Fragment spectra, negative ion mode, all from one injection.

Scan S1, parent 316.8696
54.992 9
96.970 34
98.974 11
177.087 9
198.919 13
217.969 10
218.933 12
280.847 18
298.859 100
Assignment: Likely inorganic or metal-containing ion. Estimated probability 0.80.

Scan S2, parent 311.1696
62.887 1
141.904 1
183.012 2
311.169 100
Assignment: Ion C17H27O3S-, likely [M-H]- of C17H28O3S; structure open.

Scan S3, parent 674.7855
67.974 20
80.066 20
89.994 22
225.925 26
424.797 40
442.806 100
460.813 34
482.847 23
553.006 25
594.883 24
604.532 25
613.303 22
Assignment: Likely inorganic or metal-containing ion. Estimated probability 0.65.

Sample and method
Sample origin: Homo sapiens
MS platform: Thermo Q Exactive Orbitrap
Run details: method: negative polarity, reversed-phase C18; strain: LNCaP AI; material: LNCaP AI cells; extract: butanol-methanol (1:1); chromatography: Reversed phase; Acquity CSH C18 (100 x 2.1mm, 1.7um)
Data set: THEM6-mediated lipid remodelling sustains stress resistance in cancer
